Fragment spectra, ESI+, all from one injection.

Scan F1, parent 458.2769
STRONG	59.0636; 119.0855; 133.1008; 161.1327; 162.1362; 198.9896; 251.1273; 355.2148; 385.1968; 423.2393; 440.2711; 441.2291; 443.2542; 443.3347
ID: Neutral losses: H2O + NH3 to 423.2393. Low-mass fragments fit 161.1327 C12H17+, 133.1008 C10H13+, 119.0855 C9H11+. Formula: undetermined. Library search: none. Observed at 60 s.

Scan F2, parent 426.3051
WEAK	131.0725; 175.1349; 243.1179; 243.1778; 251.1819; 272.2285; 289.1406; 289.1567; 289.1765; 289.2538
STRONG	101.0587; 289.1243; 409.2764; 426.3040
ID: Neutral losses: NH3 to 409.2764. Formula: undetermined. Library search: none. Observed at 14 s.

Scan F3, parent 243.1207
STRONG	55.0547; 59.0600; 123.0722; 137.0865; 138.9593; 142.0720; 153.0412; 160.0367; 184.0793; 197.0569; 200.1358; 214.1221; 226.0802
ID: Low-mass fragments fit 59.0600 C2H7N2+, 55.0547 C4H7+. Formula: undetermined. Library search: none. Observed at 13 s.

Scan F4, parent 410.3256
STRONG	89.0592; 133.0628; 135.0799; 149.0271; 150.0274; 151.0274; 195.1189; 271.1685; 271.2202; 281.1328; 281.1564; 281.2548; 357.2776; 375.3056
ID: Low-mass fragments fit 89.0592 C4H9O2+. Formula: undetermined. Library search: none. Observed at 44 s.

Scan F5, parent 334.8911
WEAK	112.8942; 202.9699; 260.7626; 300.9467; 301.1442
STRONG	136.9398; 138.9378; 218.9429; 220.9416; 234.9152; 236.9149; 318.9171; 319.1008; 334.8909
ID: Likely inorganic or metal-containing ion. (p = 0.80). Observed at 24 s.

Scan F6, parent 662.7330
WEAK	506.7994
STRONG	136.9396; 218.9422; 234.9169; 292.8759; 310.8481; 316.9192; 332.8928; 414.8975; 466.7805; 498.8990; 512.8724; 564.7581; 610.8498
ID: Likely inorganic or metal-containing ion. (p = 0.80). Observed at 25 s.

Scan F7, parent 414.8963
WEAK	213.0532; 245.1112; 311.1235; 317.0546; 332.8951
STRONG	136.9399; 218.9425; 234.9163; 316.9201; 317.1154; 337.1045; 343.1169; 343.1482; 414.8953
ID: Likely inorganic or metal-containing ion. (p = 0.80). Observed at 27 s.

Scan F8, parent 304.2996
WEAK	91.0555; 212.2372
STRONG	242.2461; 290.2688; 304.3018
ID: Ion formula C21H38N+; adduct and structure open. This scan alone may not settle the call. Some main peaks are unassigned, so the spectrum may be mixed. Observed at 49 s.

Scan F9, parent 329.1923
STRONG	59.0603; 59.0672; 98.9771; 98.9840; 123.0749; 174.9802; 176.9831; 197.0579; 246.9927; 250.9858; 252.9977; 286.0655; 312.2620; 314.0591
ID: Low-mass fragments fit 59.0603 C2H7N2+. Formula: undetermined. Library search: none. Observed at 10 s.

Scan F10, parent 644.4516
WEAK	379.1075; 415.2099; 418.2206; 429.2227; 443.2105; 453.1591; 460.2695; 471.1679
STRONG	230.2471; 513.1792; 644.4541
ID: Candidate ion formulas, none certain: C38H62NO7+ (56% of fragment height). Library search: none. Observed at 48 s.

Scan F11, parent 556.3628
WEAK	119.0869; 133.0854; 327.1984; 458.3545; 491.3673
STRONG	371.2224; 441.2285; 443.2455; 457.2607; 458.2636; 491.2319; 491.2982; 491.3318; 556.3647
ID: Ion formula probably C33H50NO6+. This spectrum alone may not be enough to confirm it. Observed at 61 s.

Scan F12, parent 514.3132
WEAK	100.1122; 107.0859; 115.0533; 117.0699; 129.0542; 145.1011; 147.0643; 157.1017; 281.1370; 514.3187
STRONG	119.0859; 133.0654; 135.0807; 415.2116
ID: Low-mass fragments fit 135.0807 C9H11O+, 119.0859 C9H11+, 117.0699 C9H9+. Candidate ion formulas, none certain: C23H49NO9P+ (93% of fragment height). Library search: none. Observed at 45 s.

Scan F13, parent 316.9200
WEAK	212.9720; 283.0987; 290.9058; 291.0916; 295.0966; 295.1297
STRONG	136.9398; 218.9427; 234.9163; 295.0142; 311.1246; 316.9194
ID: Likely salt cluster ion: C4H9O8PNaK2+. (p = 0.97). Observed at 26 s.

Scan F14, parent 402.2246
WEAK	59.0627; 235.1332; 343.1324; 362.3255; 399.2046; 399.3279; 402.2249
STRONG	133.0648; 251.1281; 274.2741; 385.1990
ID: Neutral losses: NH3 to 385.1990. Ion formula probably C23H32NO5+. (p = 0.67). Observed at 60 s.

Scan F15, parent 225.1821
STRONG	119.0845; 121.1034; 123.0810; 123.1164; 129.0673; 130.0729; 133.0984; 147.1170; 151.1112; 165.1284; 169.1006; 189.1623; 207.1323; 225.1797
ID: Formula: undetermined. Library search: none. Observed at 34 s.

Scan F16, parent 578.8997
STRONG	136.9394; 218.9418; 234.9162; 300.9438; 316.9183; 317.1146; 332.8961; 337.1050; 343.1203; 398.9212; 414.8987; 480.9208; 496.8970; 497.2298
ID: Likely inorganic or metal-containing ion. (p = 0.80). Observed at 27 s.

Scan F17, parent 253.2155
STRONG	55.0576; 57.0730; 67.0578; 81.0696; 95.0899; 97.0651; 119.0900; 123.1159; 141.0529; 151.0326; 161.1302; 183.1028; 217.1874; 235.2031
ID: Low-mass fragments fit 123.1159 C9H15+, 97.0651 C6H9O+, 81.0696 C6H9+. Formula: undetermined. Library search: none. Observed at 44 s.

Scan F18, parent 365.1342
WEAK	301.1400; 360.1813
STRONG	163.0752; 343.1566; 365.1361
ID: Tentatively Di(propylene glycol) dibenzoate, CC(COCC(C)OC(=O)c1ccccc1)OC(=O)c1ccccc1 (C20H22O5, [M+Na]+). Another ion of the same compound would help confirm this. (p = 0.60). Observed at 54 s.

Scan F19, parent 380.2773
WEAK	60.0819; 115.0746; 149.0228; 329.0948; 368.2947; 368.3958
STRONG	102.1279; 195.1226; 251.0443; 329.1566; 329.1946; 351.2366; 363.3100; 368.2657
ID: Ion formula probably C22H38NO4+. This scan alone may not settle the call. Some main peaks are unassigned, so the spectrum may be mixed. Observed at 12 s.

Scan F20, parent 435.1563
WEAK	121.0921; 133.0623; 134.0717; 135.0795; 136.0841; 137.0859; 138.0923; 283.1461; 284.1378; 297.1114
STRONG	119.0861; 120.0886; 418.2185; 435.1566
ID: Ion formula probably C24H28KO5+. Another ion of the same compound would help confirm this. Observed at 51 s.

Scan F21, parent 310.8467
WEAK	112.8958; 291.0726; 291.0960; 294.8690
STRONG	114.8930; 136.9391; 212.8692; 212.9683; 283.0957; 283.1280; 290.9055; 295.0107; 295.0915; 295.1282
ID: Likely inorganic or metal-containing ion. (p = 0.80). Observed at 26 s.

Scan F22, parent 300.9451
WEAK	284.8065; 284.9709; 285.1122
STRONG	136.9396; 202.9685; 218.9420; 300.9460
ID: Likely inorganic or metal-containing ion. (p = 0.80). Observed at 23 s.

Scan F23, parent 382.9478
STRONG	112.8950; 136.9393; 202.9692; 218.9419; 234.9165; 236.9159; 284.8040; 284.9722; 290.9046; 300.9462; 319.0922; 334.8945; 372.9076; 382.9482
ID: Likely inorganic or metal-containing ion. (p = 0.80). Observed at 24 s.

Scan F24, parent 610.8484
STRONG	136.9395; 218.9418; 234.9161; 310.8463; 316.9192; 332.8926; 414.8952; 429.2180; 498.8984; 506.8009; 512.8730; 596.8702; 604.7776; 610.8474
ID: Likely inorganic or metal-containing ion. (p = 0.80). Observed at 25 s.

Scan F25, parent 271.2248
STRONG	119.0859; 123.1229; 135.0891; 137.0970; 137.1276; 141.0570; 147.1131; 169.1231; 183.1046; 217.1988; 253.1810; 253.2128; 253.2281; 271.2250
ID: Neutral losses: H2O to 253.2128. Formula: undetermined. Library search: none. Observed at 44 s.

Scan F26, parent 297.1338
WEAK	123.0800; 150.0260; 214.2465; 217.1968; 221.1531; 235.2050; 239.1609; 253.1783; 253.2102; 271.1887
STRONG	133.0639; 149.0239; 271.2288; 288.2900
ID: Main product ions: 149.0239 C8H5O3+, 133.0639 C9H9O+. Ion formula probably C15H21O6+. Observed at 36 s.

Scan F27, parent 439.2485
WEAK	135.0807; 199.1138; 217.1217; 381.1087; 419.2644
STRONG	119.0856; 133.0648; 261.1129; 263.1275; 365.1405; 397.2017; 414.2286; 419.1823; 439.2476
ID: Neutral losses: C3H6 to 397.2017. Low-mass fragments fit 119.0856 C9H11+. Formula: undetermined. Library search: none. Observed at 55 s.

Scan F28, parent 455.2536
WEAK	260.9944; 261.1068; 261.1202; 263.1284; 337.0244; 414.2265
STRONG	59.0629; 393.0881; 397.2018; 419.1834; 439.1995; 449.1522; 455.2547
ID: Ion formula C26H35N2O5+; adduct and structure open. Another ion of the same compound would help confirm this. Observed at 55 s.

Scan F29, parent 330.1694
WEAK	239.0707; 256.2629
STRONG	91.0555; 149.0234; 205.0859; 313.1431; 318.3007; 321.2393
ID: Neutral losses: NH3 to 313.1431. Ion formula probably C19H24NO4+. Another ion of the same compound would help confirm this. (p = 0.58). Observed at 62 s.

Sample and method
Run details: method: QTOF positive mode; run type: pooled QC
Study: Metabolomics Workbench ST000681 - GNPS - Retinal tissue knockout to study efflux of cholesterol (AGCA1/G1 double KO - TY and LysM cre)
Repository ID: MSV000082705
